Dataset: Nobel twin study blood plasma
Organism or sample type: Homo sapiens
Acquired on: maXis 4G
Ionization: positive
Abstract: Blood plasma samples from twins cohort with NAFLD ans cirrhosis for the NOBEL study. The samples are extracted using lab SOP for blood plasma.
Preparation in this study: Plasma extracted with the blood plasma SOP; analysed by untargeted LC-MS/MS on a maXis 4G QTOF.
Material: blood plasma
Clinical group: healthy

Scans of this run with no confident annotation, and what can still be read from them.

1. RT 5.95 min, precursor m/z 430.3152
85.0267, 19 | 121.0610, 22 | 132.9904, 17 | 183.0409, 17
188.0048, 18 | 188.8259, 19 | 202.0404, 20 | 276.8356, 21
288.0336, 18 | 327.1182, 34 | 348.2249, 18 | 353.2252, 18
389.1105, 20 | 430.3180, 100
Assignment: Ion formula probably C23H44NO6+. This scan alone may not settle the call. Much of the strong signal is not assigned to this ion.

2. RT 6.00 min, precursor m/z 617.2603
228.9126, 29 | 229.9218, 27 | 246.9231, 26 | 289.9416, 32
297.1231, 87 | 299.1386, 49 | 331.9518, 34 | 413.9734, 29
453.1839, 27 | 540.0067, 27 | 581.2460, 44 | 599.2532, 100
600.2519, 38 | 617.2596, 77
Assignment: Ion formula probably C33H37N4O8+. This scan alone may not settle the call.

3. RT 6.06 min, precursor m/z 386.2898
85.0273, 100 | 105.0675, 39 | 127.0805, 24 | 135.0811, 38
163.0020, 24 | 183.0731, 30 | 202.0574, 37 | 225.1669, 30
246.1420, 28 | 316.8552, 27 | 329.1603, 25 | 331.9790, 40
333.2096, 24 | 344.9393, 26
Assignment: Small ions: 135.0811 C9H11O+. No confident formula. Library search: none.

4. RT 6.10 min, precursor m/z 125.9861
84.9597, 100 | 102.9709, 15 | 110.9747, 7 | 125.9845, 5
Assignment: Reads as calcium adduct ion (CaC3H4NO2+). Confidence 0.65.

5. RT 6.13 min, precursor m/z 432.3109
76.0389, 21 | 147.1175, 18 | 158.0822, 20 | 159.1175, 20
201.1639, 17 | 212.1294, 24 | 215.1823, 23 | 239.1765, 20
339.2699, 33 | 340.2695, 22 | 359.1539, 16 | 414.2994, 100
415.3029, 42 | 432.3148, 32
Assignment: The ion is C26H42NO4+.

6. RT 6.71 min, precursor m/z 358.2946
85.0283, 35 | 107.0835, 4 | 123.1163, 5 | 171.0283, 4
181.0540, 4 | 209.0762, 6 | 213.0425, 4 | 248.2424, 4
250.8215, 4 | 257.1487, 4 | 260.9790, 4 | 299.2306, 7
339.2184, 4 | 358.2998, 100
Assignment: Small ions: 85.0283 C4H5O2+. No confident formula. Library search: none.

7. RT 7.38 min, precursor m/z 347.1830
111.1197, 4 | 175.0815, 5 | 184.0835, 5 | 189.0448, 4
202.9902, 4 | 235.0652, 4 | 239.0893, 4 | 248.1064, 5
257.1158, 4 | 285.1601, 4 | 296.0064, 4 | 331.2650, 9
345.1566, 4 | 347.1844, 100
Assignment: Ion formula probably C18H28NaO5+. Another ion of the same compound would help confirm this.

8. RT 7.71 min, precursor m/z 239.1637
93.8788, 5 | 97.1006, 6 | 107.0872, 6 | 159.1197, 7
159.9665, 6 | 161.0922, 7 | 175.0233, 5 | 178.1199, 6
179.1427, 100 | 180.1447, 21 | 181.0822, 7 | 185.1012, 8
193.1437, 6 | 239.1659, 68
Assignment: Tentatively 3,4-Dimethyl-5-pentyl-2-furanpropanoic acid, CCCCCc1oc(CCC(=O)O)c(C)c1C or a related isomer (C14H22O3, [M+H]+). This scan alone may not settle the call. Confidence 0.51.
Peaks: 239.1659 = C14H23O3+ precursor; 179.1427 = C12H19O+ (loss of C2H4O2); 97.1006 = C7H13+
Chance of each structure for C14H22O3 [M+H]+: 3,4-Dimethyl-5-pentyl-2-furanpropanoic acid, CCCCCc1oc(CCC(=O)O)c(C)c1C: 35%; none of these: 65%

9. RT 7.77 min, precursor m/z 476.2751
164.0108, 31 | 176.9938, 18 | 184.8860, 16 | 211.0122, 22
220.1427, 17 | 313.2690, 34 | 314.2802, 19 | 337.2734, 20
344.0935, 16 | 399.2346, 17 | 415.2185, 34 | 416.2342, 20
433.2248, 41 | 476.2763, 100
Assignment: Ion formula probably C21H44NNaO7P+.

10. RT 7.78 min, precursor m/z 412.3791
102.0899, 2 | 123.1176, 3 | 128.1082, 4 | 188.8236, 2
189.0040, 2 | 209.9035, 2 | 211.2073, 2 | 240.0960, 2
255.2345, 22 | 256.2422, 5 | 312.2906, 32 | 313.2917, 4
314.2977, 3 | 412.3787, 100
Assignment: Ion formula probably C25H50NO3+. Confidence 0.84.
Peaks: 412.3787 = C25H50NO3+ precursor; 312.2906 = C19H38NO2+; 123.1176 = C9H15+

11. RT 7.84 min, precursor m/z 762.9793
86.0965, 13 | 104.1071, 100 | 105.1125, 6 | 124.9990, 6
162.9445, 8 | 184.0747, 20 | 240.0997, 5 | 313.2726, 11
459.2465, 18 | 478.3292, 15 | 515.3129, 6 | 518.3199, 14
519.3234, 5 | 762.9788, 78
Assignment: Small ions: 104.1071 C5H14NO+, 86.0965 C5H12N+. Commonly read as 104.1071 (choline), though other structures fit. No confident formula. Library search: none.

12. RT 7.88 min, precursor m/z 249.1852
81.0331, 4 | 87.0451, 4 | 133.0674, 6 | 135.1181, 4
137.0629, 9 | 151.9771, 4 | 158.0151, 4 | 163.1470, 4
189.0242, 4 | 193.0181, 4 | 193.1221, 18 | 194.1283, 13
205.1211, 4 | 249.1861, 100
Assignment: Ion formula probably C16H25O2+.

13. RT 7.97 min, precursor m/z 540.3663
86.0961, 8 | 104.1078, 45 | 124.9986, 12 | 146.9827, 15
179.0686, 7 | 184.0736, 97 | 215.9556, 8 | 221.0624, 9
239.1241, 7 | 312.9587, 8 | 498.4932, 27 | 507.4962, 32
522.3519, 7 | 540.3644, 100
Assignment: Ion formula probably C26H55NO8P+. Class: Glycerophospholipids. Confidence 0.90.
Peaks: 540.3644 = C26H55NO8P+ precursor; 184.0736 = C5H15NO4P+; 104.1078 = C5H14NO+; 86.0961 = C5H12N+
Chance of each structure for C26H54NO8P [M+H]+: CCCCCCCCCCCCCCCCCC(=O)OCC(COP(=O)([O-])OCC[N+](C)(C)C)OO: 10%; none of these: 90%

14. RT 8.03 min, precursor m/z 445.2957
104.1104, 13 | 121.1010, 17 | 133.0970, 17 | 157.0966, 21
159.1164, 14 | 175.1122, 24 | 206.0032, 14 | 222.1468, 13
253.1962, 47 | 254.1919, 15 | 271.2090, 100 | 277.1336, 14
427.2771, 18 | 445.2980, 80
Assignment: Ion formula probably C27H41O5+. Much of the strong signal is not assigned to this ion.

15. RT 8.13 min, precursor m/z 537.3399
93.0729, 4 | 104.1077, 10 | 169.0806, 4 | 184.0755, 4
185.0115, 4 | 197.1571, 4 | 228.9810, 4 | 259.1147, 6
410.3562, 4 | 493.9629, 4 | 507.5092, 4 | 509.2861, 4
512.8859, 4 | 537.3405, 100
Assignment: Small ions: 104.1077 C5H14NO+. Commonly read as 104.1077 (choline), though other structures fit. No confident formula. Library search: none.

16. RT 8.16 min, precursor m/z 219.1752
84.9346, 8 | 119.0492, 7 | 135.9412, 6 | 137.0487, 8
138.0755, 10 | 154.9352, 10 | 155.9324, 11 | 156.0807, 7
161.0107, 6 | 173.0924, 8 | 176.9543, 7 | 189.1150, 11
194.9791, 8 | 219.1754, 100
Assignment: Ion formula probably C15H23O+. This scan alone may not settle the call.

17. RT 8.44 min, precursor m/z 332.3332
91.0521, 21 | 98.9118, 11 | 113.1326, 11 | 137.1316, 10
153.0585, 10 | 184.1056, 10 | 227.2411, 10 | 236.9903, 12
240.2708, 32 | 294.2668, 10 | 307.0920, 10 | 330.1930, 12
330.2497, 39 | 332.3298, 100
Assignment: Small ions: 113.1326 C8H17+. No confident formula. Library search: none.

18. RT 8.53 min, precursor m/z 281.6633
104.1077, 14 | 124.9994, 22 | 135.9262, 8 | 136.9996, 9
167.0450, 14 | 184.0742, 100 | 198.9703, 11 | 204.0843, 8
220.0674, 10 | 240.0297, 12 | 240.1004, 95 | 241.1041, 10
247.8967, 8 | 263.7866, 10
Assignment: No confident formula. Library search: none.

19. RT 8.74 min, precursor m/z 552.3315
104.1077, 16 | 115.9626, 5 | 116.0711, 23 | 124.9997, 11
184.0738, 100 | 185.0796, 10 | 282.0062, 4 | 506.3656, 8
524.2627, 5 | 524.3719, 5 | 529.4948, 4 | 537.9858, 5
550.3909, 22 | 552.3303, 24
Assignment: Small ions: 116.0711 C5H10NO2+, 104.1077 C5H14NO+. Commonly read as 104.1077 (choline), though other structures fit. No confident formula. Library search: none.

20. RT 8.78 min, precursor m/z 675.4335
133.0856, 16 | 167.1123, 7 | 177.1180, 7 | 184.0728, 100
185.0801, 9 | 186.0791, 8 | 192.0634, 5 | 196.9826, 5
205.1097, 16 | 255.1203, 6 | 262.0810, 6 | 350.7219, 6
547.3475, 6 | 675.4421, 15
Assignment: Ion formula probably C34H64N2O9P+. Another ion of the same compound would help confirm this. Confidence 0.58.
Peaks: 675.4421 = C34H64N2O9P+ precursor; 184.0728 = C5H15NO4P+

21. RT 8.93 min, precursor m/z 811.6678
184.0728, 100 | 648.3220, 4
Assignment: Likely the lipid SM 42:3;O2 (C47H91N2O6P, [M+H]+). Confidence 0.75.
Peaks: 184.0728 = C5H15NO4P+

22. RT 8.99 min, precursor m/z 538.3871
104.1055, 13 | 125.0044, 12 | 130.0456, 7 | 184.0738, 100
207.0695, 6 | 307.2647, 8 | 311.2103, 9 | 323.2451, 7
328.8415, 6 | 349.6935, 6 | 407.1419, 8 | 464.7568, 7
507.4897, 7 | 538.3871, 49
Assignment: C27H57NO7P+; most likely C27H56NO7P as [M+H]+. No structure assigned. Class: Glycerophospholipids. Confidence 0.82.
Peaks: 538.3871 = C27H57NO7P+ precursor; 184.0738 = C5H15NO4P+

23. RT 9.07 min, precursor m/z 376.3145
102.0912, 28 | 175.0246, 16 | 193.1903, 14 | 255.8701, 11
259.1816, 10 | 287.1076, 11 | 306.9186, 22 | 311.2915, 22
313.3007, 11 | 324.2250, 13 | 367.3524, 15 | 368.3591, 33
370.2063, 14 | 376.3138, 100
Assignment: Small ions: 102.0912 C5H12NO+. No confident formula. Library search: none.

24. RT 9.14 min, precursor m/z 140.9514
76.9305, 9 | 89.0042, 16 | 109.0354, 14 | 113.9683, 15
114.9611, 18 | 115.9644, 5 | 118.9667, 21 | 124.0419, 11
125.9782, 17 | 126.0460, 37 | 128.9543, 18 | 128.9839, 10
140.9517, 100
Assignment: Likely inorganic or metal-containing ion. Confidence 0.65.

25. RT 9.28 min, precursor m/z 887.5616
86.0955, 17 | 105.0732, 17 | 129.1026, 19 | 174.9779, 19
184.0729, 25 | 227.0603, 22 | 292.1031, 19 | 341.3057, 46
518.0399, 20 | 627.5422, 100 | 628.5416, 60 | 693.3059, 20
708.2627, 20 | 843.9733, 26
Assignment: Small ions: 129.1026 C6H13N2O+. No confident formula. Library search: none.

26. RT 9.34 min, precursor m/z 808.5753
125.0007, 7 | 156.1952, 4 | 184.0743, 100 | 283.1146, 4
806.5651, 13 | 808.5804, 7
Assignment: A weak lead: PC 38:6, C46H80NO8P, [M+H]+. The selected precursor is its M+2 isotope peak. Confidence 0.68.

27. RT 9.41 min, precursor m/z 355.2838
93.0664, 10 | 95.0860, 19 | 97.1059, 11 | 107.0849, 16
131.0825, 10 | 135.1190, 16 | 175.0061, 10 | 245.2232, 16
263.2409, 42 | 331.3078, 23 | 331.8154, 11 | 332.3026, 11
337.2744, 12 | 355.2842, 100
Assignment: Ion formula probably C21H39O4+. Much of the strong signal is not assigned to this ion.

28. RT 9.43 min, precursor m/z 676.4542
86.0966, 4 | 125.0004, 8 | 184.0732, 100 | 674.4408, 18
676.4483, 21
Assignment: C35H67NO9P+; most likely C35H66NO9P as [M+H]+. No structure assigned. Class: Glycerophospholipids. Confidence 0.80.
Peaks: 676.4483 = C35H67NO9P+ precursor; 184.0732 = C5H15NO4P+; 125.0004 = C2H6O4P+; 86.0966 = C5H12N+

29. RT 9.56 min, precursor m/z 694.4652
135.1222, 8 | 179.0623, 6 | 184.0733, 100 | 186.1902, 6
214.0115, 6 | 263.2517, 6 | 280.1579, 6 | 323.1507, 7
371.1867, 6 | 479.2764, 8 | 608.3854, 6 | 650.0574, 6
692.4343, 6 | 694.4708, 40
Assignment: Likely the lipid PC 27:1;O2 (C35H68NO10P, [M+H]+). This scan alone may not settle the call. Confidence 0.77.
Peaks: 694.4708 = C35H69NO10P+ precursor; 479.2764 = C23H44O8P+; 371.1867 = C22H27O5+; 214.0115 = C4H9NO7P+; 184.0733 = C5H15NO4P+
